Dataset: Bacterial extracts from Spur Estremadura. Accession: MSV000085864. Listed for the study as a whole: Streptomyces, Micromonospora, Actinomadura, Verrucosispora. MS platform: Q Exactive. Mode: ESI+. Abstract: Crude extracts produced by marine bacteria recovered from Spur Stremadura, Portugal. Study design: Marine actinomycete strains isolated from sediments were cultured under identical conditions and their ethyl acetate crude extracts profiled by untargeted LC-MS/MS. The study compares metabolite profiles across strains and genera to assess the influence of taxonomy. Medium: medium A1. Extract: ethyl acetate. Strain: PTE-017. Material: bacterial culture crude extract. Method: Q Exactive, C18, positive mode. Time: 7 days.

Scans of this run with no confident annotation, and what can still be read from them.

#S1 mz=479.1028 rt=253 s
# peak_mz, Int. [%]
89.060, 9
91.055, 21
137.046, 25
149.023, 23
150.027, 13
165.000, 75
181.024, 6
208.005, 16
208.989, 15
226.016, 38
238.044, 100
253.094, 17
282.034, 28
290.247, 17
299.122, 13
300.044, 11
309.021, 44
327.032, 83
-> Fragments with one fitting formula: 91.055 C7H7+, 89.060 C4H9O2+. Possible markers: 91.055 (benzyl or tropylium).

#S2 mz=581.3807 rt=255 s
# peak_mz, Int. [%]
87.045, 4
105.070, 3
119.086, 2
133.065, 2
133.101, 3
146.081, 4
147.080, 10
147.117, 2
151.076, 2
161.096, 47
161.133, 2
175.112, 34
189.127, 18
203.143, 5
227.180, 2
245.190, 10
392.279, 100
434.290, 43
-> Candidate ion formulas, none certain: C31H53N2O8+ (score 0.19, explains 100%).

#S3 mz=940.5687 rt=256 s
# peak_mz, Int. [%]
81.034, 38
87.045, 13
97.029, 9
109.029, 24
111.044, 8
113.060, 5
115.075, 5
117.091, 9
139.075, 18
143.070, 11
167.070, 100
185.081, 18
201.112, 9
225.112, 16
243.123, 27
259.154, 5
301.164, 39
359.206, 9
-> Fragments with one fitting formula: 143.070 C7H11O3+, 117.091 C6H13O2+, 113.060 C6H9O2+, 111.044 C6H7O2+, 109.029 C6H5O2+, 97.029 C5H5O2+, 87.045 C4H7O2+, 81.034 C5H5O+.

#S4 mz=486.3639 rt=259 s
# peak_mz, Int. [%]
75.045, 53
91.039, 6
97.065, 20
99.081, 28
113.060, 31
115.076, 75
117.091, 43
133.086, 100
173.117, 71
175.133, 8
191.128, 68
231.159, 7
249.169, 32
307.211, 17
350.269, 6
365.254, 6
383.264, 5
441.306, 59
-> Ion formula probably C23H52NO9+.
Annotated peaks: 75.045 C3H7O2+ | 91.039 C3H7O3+ | 97.065 C6H9O+ | 99.081 C6H11O+ | 113.060 C6H9O2+ | 115.076 C6H11O2+ | 117.091 C6H13O2+ | 133.086 C6H13O3+ | 173.117 C9H17O3+ | 175.133 C9H19O3+ | 191.128 C9H19O4+ | 231.159 C12H23O4+ | 249.169 C12H25O5+ | 383.264 C18H39O8+ | 441.306 C21H45O9+ (loss of C2H7N)

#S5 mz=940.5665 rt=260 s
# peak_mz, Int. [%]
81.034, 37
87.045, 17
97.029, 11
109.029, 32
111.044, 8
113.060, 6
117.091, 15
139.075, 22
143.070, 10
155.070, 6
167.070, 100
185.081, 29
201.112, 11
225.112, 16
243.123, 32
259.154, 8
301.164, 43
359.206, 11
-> Fragments with one fitting formula: 155.070 C8H11O3+, 117.091 C6H13O2+, 113.060 C6H9O2+, 111.044 C6H7O2+, 109.029 C6H5O2+, 97.029 C5H5O2+, 87.045 C4H7O2+, 81.034 C5H5O+.

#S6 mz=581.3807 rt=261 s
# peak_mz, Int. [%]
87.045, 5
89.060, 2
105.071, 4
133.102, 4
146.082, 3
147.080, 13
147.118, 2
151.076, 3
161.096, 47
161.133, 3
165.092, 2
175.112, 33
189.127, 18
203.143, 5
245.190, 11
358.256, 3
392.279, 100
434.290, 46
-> Candidate ion formulas, none certain: C31H53N2O8+ (score 0.16, explains 95%). Fragments with one fitting formula: 87.045 C4H7O2+.

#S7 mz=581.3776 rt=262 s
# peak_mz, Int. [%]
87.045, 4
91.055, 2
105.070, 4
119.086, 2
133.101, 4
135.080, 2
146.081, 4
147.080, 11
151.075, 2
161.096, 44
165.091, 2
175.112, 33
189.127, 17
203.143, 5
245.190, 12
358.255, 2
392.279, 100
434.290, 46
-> Candidate ion formulas, none certain: C31H53N2O8+ (score 0.10, explains 97%).

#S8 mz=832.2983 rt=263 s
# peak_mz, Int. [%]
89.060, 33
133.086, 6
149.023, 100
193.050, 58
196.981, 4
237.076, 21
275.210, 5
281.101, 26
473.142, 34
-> C40H50NO18+; most likely C40H46O18 as [M+NH4]+. No structure assigned.
Annotated peaks: 89.060 C4H9O2+ | 133.086 C6H13O3+ | 149.023 C8H5O3+ | 193.050 C10H9O4+ | 237.076 C12H13O5+ | 281.101 C14H17O6+ | 473.142 C24H25O10+
Chance of each structure for C40H46O18 [M+NH4]+: 10% O=C(OCCOCCO)c1ccc(C(=O)OCCOCCOC(=O)c2ccc(C(=O)OCCOCCOC(=O)c3ccc(C(=O)OCCOCCO)cc3)cc2)cc1 | 6% O=C(OCCOCCO)c1ccccc1C(=O)OCCOCCOC(=O)c1ccccc1C(=O)OCCOCCOC(=O)c1ccccc1C(=O)OCCOCCO (in silico) | 3% O=C(OCCOCCOCCO)c1ccccc1C(=O)OCCOC(=O)c1ccccc1C(=O)OCCOC(=O)c1ccccc1C(=O)OCCOCCOCCO (in silico) | 81% something else

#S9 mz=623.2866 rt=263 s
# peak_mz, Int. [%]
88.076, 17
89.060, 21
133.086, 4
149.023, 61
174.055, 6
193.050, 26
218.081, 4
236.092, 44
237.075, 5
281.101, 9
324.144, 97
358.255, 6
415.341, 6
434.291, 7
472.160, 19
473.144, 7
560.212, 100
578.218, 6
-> Fragments with one fitting formula: 89.060 C4H9O2+, 88.076 C4H10NO+. Possible markers: 89.060 (polyethylene glycol unit).

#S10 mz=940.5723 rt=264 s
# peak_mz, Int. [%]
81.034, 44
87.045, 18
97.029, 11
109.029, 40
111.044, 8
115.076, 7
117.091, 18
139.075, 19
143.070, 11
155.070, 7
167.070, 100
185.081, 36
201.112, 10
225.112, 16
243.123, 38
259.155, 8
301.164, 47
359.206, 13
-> Fragments with one fitting formula: 155.070 C8H11O3+, 143.070 C7H11O3+, 117.091 C6H13O2+, 115.076 C6H11O2+, 111.044 C6H7O2+, 109.029 C6H5O2+, 97.029 C5H5O2+, 87.045 C4H7O2+, 81.034 C5H5O+.

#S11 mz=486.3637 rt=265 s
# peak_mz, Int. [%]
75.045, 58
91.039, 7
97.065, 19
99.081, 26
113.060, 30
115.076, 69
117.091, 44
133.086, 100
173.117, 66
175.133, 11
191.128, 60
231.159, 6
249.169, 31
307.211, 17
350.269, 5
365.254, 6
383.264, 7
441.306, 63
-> Ion formula probably C23H52NO9+.
Annotated peaks: 75.045 C3H7O2+ | 91.039 C3H7O3+ | 97.065 C6H9O+ | 99.081 C6H11O+ | 113.060 C6H9O2+ | 115.076 C6H11O2+ | 117.091 C6H13O2+ | 133.086 C6H13O3+ | 173.117 C9H17O3+ | 175.133 C9H19O3+ | 191.128 C9H19O4+ | 231.159 C12H23O4+ | 249.169 C12H25O5+ | 383.264 C18H39O8+ | 441.306 C21H45O9+ (loss of C2H7N)

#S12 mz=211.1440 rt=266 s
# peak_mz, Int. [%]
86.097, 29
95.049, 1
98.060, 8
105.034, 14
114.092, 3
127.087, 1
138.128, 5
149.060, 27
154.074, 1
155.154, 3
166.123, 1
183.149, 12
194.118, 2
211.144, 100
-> [M+H]+ of C11H18N2O2; a weak lead is Cyclo(proline-leucine), CC(C)CC1NC(=O)C2CCCN2C1=O or something close to it. Class: Carboxylic acids and derivatives.
Annotated peaks: 86.097 C5H12N+ | 98.060 C5H8NO+ | 105.034 C7H5O+ | 114.092 C6H12NO+ (loss of C5H7NO) | 138.128 C9H16N+ (loss of C2H3NO2) | 155.154 C9H19N2+ (loss of C2O2) | 183.149 C10H19N2O+ (loss of CO) | 194.118 C11H16NO2+ (loss of NH3) | 211.144 precursor
Chance of each structure for C11H18N2O2 [M+H]+: 69% Cyclo(proline-leucine), CC(C)CC1NC(=O)C2CCCN2C1=O | 31% something else

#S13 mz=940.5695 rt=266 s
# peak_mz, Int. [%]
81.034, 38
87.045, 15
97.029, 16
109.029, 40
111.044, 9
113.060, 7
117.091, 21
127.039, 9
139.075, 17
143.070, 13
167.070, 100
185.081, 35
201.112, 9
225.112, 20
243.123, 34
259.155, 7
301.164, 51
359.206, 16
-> Fragments with one fitting formula: 143.070 C7H11O3+, 127.039 C6H7O3+, 117.091 C6H13O2+, 113.060 C6H9O2+, 111.044 C6H7O2+, 109.029 C6H5O2+, 97.029 C5H5O2+, 87.045 C4H7O2+, 81.034 C5H5O+.

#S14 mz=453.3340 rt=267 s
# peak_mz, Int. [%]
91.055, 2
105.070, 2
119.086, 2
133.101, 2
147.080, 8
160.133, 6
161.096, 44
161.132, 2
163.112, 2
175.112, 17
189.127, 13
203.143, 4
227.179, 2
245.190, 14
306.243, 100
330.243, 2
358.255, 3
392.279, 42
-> Candidate ion formulas, none certain: C25H45N2O5+ (score 0.19, explains 95%).

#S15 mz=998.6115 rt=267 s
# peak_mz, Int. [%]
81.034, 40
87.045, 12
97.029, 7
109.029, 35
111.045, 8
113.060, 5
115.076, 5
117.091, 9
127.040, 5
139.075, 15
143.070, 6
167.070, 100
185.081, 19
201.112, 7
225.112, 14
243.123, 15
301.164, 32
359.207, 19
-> Fragments with one fitting formula: 143.070 C7H11O3+, 117.091 C6H13O2+, 115.076 C6H11O2+, 111.045 C6H7O2+, 109.029 C6H5O2+, 97.029 C5H5O2+, 87.045 C4H7O2+, 81.034 C5H5O+.

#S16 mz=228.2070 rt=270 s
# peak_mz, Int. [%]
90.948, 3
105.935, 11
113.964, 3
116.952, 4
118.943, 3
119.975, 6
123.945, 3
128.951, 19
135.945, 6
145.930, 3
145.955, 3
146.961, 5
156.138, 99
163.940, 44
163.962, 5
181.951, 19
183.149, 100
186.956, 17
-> Likely inorganic or metal-containing ion. This scan alone may not settle the call.

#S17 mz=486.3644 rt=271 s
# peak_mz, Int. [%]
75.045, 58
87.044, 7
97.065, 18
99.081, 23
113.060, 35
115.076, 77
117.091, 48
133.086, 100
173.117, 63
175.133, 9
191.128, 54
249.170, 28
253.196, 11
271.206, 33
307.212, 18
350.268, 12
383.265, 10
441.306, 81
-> Ion formula probably C23H52NO9+.
Annotated peaks: 75.045 C3H7O2+ | 87.044 C4H7O2+ | 97.065 C6H9O+ | 99.081 C6H11O+ | 113.060 C6H9O2+ | 115.076 C6H11O2+ | 117.091 C6H13O2+ | 133.086 C6H13O3+ | 173.117 C9H17O3+ | 175.133 C9H19O3+ | 191.128 C9H19O4+ | 249.170 C12H25O5+ | 253.196 C19H25+ | 383.265 C18H39O8+ | 441.306 C21H45O9+ (loss of C2H7N)

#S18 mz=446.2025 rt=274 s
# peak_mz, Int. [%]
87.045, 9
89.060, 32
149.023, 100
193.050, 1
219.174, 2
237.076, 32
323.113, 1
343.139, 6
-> Candidate ion formulas, none certain: C20H32NO10+ (score 0.89, explains 97%). The first would be C20H28O10 as [M+NH4]+. If C20H32NO10+: peaks explained: 343.139 C16H23O8+, 237.076 C12H13O5+, 149.023 C8H5O3+, 89.060 C4H9O2+, 87.045 C4H7O2+.

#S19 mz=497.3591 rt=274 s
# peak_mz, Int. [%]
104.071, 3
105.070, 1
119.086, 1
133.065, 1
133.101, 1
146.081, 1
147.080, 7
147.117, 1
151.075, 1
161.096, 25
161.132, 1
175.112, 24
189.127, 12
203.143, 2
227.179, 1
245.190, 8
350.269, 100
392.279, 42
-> C27H49N2O6+; most likely C27H48N2O6 as [M+H]+. No structure assigned.
Annotated peaks: 147.080 C10H11O+ | 161.096 C11H13O+ | 175.112 C12H15O+ | 189.127 C13H17O+ | 245.190 C17H25O+ | 350.269 C21H36NO3+ | 392.279 C23H38NO4+
Chance of each structure for C27H48N2O6 [M+H]+: 19% CCCCCCCCCc1cc(CN(CCO)CCO)c(O)c(CN(CCO)CCOC(C)=O)c1 (in silico) | 81% something else

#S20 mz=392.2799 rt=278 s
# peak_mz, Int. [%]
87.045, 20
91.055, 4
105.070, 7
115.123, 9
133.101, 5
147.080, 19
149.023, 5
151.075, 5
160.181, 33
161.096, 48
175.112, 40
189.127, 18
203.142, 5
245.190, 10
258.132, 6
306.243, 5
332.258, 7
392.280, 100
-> Neutral losses: C2H4O2 to 332.258. Fragments with one fitting formula: 160.181 C8H22N3+, 133.101 C10H13+, 115.123 C6H15N2+, 105.070 C8H9+, 91.055 C7H7+, 87.045 C4H7O2+.

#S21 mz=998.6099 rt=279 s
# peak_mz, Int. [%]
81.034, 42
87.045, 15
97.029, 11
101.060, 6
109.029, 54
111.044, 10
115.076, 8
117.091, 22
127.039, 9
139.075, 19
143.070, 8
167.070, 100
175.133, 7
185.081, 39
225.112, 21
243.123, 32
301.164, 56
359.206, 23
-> Fragments with one fitting formula: 143.070 C7H11O3+, 127.039 C6H7O3+, 117.091 C6H13O2+, 115.076 C6H11O2+, 111.044 C6H7O2+, 109.029 C6H5O2+, 101.060 C5H9O2+, 97.029 C5H5O2+, 87.045 C4H7O2+, 81.034 C5H5O+.

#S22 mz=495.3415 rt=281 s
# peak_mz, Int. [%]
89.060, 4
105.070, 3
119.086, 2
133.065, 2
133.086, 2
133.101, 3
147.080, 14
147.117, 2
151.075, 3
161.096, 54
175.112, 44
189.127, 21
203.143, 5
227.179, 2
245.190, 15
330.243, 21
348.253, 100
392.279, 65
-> Candidate ion formulas, none certain: C27H47N2O6+ (score 0.29, explains 100%).

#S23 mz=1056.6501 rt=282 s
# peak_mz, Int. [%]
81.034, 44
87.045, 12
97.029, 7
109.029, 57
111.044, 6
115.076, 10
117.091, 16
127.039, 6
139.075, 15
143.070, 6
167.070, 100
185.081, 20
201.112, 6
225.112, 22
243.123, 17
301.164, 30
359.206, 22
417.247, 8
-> Fragments with one fitting formula: 143.070 C7H11O3+, 127.039 C6H7O3+, 117.091 C6H13O2+, 115.076 C6H11O2+, 111.044 C6H7O2+, 109.029 C6H5O2+, 97.029 C5H5O2+, 87.045 C4H7O2+, 81.034 C5H5O+.

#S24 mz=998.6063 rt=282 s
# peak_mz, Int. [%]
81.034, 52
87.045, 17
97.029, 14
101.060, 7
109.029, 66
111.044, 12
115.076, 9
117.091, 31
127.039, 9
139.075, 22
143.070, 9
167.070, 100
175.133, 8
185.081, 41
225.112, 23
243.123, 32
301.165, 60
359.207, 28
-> Fragments with one fitting formula: 143.070 C7H11O3+, 127.039 C6H7O3+, 117.091 C6H13O2+, 115.076 C6H11O2+, 111.044 C6H7O2+, 109.029 C6H5O2+, 101.060 C5H9O2+, 97.029 C5H5O2+, 87.045 C4H7O2+, 81.034 C5H5O+.

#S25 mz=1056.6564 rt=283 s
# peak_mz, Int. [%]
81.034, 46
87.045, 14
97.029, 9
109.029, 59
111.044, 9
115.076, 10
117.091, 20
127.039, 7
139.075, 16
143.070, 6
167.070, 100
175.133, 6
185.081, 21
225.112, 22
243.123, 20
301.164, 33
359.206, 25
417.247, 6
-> Fragments with one fitting formula: 127.039 C6H7O3+, 117.091 C6H13O2+, 115.076 C6H11O2+, 111.044 C6H7O2+, 109.029 C6H5O2+, 97.029 C5H5O2+, 87.045 C4H7O2+, 81.034 C5H5O+.
